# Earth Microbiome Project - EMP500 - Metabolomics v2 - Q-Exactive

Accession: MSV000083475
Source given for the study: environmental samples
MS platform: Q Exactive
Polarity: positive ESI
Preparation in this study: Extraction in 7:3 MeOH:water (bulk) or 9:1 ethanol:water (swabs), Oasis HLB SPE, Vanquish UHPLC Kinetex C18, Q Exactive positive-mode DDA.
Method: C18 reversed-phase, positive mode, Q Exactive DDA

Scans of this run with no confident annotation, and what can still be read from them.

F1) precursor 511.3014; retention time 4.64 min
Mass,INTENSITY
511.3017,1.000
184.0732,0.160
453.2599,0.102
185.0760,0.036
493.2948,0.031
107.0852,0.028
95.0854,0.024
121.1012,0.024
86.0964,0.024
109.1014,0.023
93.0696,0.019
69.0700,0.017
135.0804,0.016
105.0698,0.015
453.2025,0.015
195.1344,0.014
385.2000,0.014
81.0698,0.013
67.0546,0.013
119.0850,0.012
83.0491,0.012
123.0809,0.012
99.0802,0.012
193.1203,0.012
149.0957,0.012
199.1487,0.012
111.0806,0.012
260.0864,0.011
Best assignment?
Formula candidates: C26H43N2O8+ 0.53. If C26H43N2O8+: fragment formulas: 453.2599 C23H37N2O7+, 385.2000 C23H29O5+, 199.1487 C15H19+, 195.1344 C7H19N2O4+, 149.0957 C10H13O+, 135.0804 C9H11O+, 123.0809 C8H11O+, 119.0850 C9H11+, 111.0806 C7H11O+, 109.1014 C8H13+, 107.0852 C8H11+, 105.0698 C8H9+, 99.0802 C6H11O+, 95.0854 C7H11+, 93.0696 C7H9+, 86.0964 C5H12N+, 83.0491 C5H7O+, 81.0698 C6H9+, 69.0700 C5H9+, 67.0546 C5H7+.

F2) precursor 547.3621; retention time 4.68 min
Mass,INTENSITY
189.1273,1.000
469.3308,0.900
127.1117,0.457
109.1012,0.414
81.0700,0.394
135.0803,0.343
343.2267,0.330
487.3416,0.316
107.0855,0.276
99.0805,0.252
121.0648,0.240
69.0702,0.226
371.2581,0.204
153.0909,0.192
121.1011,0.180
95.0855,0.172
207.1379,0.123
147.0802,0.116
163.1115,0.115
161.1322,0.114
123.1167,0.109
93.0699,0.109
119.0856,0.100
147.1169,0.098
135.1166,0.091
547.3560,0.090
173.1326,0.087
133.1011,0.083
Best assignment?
Best ion formula, uncertain: C32H51O7+.
Peaks:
- m/z 69.0702 C5H9+
- m/z 81.0700 C6H9+
- m/z 93.0699 C7H9+
- m/z 95.0855 C7H11+
- m/z 99.0805 C6H11O+
- m/z 107.0855 C8H11+
- m/z 109.1012 C8H13+
- m/z 119.0856 C9H11+
- m/z 121.0648 C8H9O+
- m/z 127.1117 C8H15O+
- m/z 135.0803 C9H11O+
- m/z 147.0802 C10H11O+
- m/z 153.0909 C9H13O2+
- m/z 163.1115 C11H15O+
- m/z 173.1326 C13H17+
- m/z 189.1273 C13H17O+
- m/z 207.1379 C13H19O2+
- m/z 343.2267 C22H31O3+
- m/z 371.2581 C24H35O3+
- m/z 469.3308 C30H45O4+ (C2H6O3 lost)
- m/z 487.3416 C30H47O5+ (C2H4O2 lost)

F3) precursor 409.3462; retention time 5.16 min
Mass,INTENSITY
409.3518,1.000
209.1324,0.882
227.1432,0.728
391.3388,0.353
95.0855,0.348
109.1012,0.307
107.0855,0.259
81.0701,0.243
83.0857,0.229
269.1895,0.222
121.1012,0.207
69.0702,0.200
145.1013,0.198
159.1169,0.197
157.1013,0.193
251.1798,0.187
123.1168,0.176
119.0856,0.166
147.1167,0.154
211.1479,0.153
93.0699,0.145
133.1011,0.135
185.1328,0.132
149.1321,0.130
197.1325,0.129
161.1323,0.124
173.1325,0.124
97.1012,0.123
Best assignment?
Low-mass fragments fit 173.1325 C13H17+, 157.1013 C12H13+, 149.1321 C11H17+, 119.0856 C9H11+, 109.1012 C8H13+, 107.0855 C8H11+, 97.1012 C7H13+, 95.0855 C7H11+, 93.0699 C7H9+, 83.0857 C6H11+, 81.0701 C6H9+, 69.0702 C5H9+.
